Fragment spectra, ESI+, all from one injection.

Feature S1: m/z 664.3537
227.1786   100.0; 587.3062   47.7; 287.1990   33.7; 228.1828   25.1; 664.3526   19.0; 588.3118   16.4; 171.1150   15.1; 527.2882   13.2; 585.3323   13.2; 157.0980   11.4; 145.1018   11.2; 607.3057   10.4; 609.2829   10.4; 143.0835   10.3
Tentative composition C31H54NO14+. Another ion of the same compound would help confirm this. Confidence 0.75. Retention 5.7 min.
Annotated peaks: 143.0835 = C11H11+; 171.1150 = C13H15+; 227.1786 = C17H23+; 287.1990 = C19H27O2+; 664.3526 = C31H54NO14+ (precursor)

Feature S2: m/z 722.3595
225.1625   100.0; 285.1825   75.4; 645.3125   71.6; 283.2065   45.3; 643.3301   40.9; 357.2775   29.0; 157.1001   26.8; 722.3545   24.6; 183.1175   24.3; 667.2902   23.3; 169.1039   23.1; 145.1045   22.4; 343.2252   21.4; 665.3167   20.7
Tentative composition C33H56NO16+. Another ion of the same compound would help confirm this. Confidence 0.66. Retention 5.5 min.
Annotated peaks: 157.1001 = C12H13+; 225.1625 = C17H21+; 285.1825 = C19H25O2+; 343.2252 = C22H31O3+; 357.2775 = C24H37O2+; 643.3301 = C32H51O13+ (loss of CH5NO3); 665.3167 = C30H51NO15+•; 722.3545 = C33H56NO16+ (precursor)

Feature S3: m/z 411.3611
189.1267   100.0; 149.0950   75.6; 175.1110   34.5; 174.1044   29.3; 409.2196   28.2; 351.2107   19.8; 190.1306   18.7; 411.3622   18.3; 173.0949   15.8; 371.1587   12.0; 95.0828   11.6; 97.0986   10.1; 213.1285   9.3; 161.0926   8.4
Tentative composition C29H47O+. Confidence 0.68. Retention 5.8 min.
Annotated peaks: 149.0950 = C10H13O+; 173.0949 = C12H13O+; 175.1110 = C12H15O+; 189.1267 = C13H17O+; 411.3622 = C29H47O+ (precursor)
Chance of each structure for C29H46O [M+H]+: Stigmasta-4,6-dien-3-one, CCC(CCC(C)C1CCC2C3C=CC4=CC(=O)CCC4(C)C3CCC12C)C(C)C 0.09; CCC1=CC2=CC(=O)CCC2(C)C2CCC3(C)C(C(C)CCCC(C)C)CCC3C12 0.03; something else 0.88

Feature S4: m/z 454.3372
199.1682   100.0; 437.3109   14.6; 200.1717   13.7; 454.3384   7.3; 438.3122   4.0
Likely CCCCCCCCCC(=O)OCCOCCOCCOCCOCCOCCO (C22H44O8, [M+NH4]+). Class: Fatty Acyls. Confidence 0.77. Retention 5.6 min.
Annotated peaks: 199.1682 = C12H23O2+ from *CCOC(=O)CCCCCCCCC; 454.3384 = C22H48NO8+ (precursor)
Chance of each structure for C22H44O8 [M+NH4]+: CCCCCCCCCC(=O)OCCOCCOCCOCCOCCOCCO 0.77; something else 0.23

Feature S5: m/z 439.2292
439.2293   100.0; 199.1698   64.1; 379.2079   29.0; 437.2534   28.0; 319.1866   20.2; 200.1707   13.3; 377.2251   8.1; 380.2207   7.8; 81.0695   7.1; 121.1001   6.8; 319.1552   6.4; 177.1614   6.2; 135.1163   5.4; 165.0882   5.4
Ion C21H36NaO8+, likely [M+Na]+ of C21H36O8; structure open. Retention 5.7 min.

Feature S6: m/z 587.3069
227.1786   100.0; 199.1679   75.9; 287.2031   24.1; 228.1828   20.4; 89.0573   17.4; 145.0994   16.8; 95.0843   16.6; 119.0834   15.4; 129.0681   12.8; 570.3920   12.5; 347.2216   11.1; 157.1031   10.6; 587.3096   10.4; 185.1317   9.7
Tentative composition C29H47O12+. This scan alone may not settle the call. Confidence 0.78. Retention 5.8 min.
Annotated peaks: 95.0843 = C7H11+; 119.0834 = C9H11+; 129.0681 = C10H9+; 145.0994 = C11H13+; 185.1317 = C14H17+; 199.1679 = C12H23O2+; 227.1786 = C17H23+

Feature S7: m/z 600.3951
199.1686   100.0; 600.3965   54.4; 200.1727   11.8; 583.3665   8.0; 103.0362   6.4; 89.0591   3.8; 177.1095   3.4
Unassigned. Retention 5.6 min.

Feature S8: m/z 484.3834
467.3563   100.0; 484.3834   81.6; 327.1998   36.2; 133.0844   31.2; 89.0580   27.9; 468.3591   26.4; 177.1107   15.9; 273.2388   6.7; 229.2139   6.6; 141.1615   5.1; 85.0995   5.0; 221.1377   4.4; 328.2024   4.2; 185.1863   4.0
Tentatively CCCCCCCCCCOCCOCCOCCOCCOCCOCCOCCO or a related isomer (C24H50O8, [M+NH4]+). Class: Organooxygen compounds. Confidence 0.59. Retention 5.9 min.
Annotated peaks: 85.0995 = C6H13+; 89.0580 = C4H9O2+; 133.0844 = C6H13O3+; 141.1615 = C10H21+; 221.1377 = C10H21O5+; 229.2139 = C14H29O2+; 327.1998 = C14H31O8+; 467.3563 = C24H51O8+ (loss of NH3); 484.3834 = C24H54NO8+ (precursor)
Chance of each structure for C24H50O8 [M+NH4]+: CCCCCCCCCCOCCOCCOCCOCCOCCOCCOCCO 0.59; CC(C)CCCCCCCOCCOCCOCCOCCOCCOCCOCCO 0.06; something else 0.35

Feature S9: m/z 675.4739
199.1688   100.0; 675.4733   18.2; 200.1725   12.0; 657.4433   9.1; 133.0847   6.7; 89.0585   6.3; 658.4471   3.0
Tentative composition C32H68NO13+. The selected precursor is its M+1 isotope peak. Confidence 0.64. Retention 5.6 min.

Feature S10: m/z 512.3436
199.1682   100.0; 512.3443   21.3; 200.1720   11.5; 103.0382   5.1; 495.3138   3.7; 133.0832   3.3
Tentatively CCCCCCCCCC(=O)OCCOCCOCCOCCOCCOCCOCC(=O)O (C24H46O10, [M+NH4]+). Confidence 0.62. Retention 5.6 min.
Annotated peaks: 103.0382 = C4H7O3+; 199.1682 = C12H23O2+; 512.3443 = C24H50NO10+ (precursor)
Chance of each structure for C24H46O10 [M+NH4]+: CCCCCCCCCC(=O)OCCOCCOCCOCCOCCOCCOCC(=O)O 0.62; something else 0.38

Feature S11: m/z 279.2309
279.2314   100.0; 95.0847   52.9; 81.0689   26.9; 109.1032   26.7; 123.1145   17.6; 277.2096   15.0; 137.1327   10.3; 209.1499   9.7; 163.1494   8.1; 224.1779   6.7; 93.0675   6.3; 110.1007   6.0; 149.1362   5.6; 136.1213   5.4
Ion formula C18H31O2+; adduct and structure open. This scan alone may not settle the call. Retention 5.7 min.

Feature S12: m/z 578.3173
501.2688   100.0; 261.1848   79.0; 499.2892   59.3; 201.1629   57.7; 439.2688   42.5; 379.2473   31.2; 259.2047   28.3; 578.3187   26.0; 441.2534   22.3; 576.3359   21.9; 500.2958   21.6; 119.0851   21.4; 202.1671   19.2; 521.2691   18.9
Tentative composition C27H48NO12+. This scan alone may not settle the call. Confidence 0.79. Retention 5.5 min.
Annotated peaks: 119.0851 = C9H11+; 201.1629 = C15H21+; 259.2047 = C18H27O+; 499.2892 = C26H43O9+ (loss of CH5NO3); 500.2958 = C26H44O9+•; 501.2688 = C25H41O10+ (loss of C2H7NO2); 578.3187 = C27H48NO12+ (precursor)

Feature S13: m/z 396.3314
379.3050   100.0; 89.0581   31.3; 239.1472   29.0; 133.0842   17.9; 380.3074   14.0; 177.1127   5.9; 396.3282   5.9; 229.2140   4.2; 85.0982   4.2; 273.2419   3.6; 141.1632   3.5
Ion formula C20H46NO6+; adduct and structure open. This scan alone may not settle the call. Retention 5.9 min.

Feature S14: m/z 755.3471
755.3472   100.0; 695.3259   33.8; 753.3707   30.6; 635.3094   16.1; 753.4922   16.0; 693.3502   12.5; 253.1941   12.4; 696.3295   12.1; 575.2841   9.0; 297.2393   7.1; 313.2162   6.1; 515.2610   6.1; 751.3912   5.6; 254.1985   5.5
Losses from the precursor: C6H12O6 to 575.2841. Retention 5.9 min.

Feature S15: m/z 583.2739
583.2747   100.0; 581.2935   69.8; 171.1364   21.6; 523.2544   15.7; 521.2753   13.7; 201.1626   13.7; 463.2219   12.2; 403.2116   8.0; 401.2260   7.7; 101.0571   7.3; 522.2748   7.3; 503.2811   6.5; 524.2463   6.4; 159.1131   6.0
Not annotated. Retention 5.5 min.

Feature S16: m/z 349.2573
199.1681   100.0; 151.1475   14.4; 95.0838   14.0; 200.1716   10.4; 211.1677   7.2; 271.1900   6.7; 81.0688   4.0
Likely 2-[2-[2-(2-hydroxyethoxy)ethoxy]ethoxy]ethyl decanoate, CCCCCCCCCC(=O)OCCOCCOCCOCCO (C18H36O6, [M+H]+). Class: Fatty Acyls. Confidence 0.71. Retention 5.6 min.
Annotated peaks: 81.0688 = C6H9+; 95.0838 = C7H11+; 151.1475 = C11H19+; 199.1681 = C12H23O2+ from *CCOC(=O)CCCCCCCCC; 271.1900 = C15H27O4+ (loss of C3H10O2)
Chance of each structure for C18H36O6 [M+H]+: 2-[2-[2-(2-hydroxyethoxy)ethoxy]ethoxy]ethyl decanoate, CCCCCCCCCC(=O)OCCOCCOCCOCCO 0.71; something else 0.29

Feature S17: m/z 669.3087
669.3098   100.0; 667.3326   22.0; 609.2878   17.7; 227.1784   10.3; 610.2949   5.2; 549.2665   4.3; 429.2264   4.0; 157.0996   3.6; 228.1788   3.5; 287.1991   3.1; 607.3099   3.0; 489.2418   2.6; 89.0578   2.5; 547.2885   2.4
Losses from the precursor: C6H12O6 to 489.2418. By mass alone: 157.0996 C12H13+. Retention 5.7 min.

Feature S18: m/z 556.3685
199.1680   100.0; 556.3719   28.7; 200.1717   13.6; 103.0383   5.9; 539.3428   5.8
Likely CCCCCCCCCC(=O)OCCOCCOCCOCCOCCOCCOCCOCC(=O)O (C26H50O11, [M+NH4]+). Class: Carboxylic acids and derivatives. Confidence 0.77. Retention 5.6 min.
Annotated peaks: 103.0383 = C4H7O3+ from *CCOCC(=O)O; 199.1680 = C12H23O2+ from *CCOC(=O)CCCCCCCCC
Chance of each structure for C26H50O11 [M+NH4]+: CCCCCCCCCC(=O)OCCOCCOCCOCCOCCOCCOCCOCC(=O)O 0.77; something else 0.23

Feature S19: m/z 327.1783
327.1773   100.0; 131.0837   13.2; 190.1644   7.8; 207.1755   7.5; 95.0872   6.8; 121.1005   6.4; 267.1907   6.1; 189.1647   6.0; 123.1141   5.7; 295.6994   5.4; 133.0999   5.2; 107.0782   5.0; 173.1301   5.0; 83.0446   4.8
By mass alone: 133.0999 C10H13+, 121.1005 C9H13+. Retention 5.5 min.

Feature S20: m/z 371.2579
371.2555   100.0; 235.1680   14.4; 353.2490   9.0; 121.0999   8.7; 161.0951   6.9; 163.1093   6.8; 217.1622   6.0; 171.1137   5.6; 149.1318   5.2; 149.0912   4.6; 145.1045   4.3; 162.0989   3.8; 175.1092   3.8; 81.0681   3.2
Ion formula C24H35O3+; adduct and structure open. Retention 5.8 min.

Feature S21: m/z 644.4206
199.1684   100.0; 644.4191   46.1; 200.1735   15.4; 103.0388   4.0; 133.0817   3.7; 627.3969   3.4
Tentative composition C30H62NO13+. This scan alone may not settle the call. Confidence 0.86. Retention 5.6 min.
Annotated peaks: 199.1684 = C12H23O2+; 644.4191 = C30H62NO13+ (precursor)

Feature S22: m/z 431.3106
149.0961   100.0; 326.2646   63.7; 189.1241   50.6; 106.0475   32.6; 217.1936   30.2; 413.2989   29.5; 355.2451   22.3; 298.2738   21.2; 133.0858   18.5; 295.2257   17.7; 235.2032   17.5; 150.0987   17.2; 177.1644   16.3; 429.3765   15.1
Tentative composition C22H43N2O6+. This scan alone may not settle the call. Retention 5.8 min.

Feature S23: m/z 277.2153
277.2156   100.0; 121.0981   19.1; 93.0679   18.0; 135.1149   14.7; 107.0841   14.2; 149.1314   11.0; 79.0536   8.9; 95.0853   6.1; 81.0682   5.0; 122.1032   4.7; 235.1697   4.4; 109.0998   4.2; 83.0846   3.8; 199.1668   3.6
Ion formula C18H29O2+; adduct and structure open. Confidence 1.00. Retention 5.5 min.
Annotated peaks: 79.0536 = C6H7+; 81.0682 = C6H9+; 83.0846 = C6H11+; 95.0853 = C7H11+; 107.0841 = C8H11+; 109.0998 = C8H13+; 135.1149 = C10H15+; 149.1314 = C11H17+; 199.1668 = C12H23O2+ (loss of C6H6); 277.2156 = C18H29O2+ (precursor)

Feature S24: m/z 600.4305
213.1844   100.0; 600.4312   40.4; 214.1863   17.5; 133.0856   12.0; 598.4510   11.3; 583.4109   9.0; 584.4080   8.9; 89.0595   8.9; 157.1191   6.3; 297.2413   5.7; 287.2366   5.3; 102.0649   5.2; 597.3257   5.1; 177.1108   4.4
Ion C29H62NO11+, likely [M+NH4]+ of C29H58O11; structure open. This scan alone may not settle the call. Confidence 0.90. Retention 5.9 min.
Annotated peaks: 89.0595 = C4H9O2+; 133.0856 = C6H13O3+; 213.1844 = C13H25O2+; 297.2413 = C18H33O3+; 600.4312 = C29H62NO11+ (precursor)
Chance of each structure for C29H58O11 [M+NH4]+: CCCCCCCCCCC(=O)OCCOCCOCCOCCOCCOCCOCCOCCOCCO (in silico) 0.17; something else 0.83

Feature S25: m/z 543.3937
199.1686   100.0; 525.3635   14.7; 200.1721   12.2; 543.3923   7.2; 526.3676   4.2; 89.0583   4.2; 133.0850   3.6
Tentatively 2-Nonylquinolin-4(1h)-One, CCCCCCCCCc1cc(=O)c2ccccc2[nH]1 or a related isomer (C18H25NO, [2M+H]+). Another ion of the same compound would help confirm this. Confidence 0.58. Retention 5.6 min.
Annotated peaks: 199.1686 = C12H23O2+; 543.3923 = C36H51N2O2+ (precursor)

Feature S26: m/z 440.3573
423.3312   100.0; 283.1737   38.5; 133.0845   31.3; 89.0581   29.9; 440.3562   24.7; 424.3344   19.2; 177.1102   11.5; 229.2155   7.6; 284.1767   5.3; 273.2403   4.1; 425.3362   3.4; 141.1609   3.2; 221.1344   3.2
Ion formula C22H50NO7+; adduct and structure open. This scan alone may not settle the call. Retention 5.9 min.

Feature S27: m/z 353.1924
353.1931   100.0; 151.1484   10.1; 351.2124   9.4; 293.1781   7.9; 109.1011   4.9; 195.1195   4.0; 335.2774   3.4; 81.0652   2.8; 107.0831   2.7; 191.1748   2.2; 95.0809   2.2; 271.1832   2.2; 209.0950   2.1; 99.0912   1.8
Tentative composition C17H30NaO6+. This scan alone may not settle the call. Retention 5.8 min.

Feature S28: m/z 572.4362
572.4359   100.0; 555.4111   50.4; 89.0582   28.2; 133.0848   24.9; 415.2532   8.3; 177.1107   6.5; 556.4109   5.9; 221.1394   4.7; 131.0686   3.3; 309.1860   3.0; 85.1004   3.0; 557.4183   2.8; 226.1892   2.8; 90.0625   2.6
Tentative composition C28H62NO10+. Confidence 0.58. Retention 5.9 min.
Annotated peaks: 85.1004 = C6H13+; 89.0582 = C4H9O2+; 131.0686 = C6H11O3+; 133.0848 = C6H13O3+; 309.1860 = C14H29O7+; 415.2532 = C18H39O10+; 572.4359 = C28H62NO10+ (precursor)
Chance of each structure for C28H58O10 [M+NH4]+: CCCCCCCCCCOCCOCCOCCOCCOCCOCCOCCOCCOCCO 0.15; something else 0.85

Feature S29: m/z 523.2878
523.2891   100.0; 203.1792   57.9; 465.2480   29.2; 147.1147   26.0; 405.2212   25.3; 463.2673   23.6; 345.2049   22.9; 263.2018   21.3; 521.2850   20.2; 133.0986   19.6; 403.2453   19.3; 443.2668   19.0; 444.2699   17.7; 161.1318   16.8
By mass alone: 161.1318 C12H17+. Retention 5.8 min.

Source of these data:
Source: Homo sapiens
Mass spectrometer: maXis impact HD
This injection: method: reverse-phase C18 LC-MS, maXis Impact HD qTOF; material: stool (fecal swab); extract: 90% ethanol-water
Title: American Gut Phase 1 - Metabolomics
Accession: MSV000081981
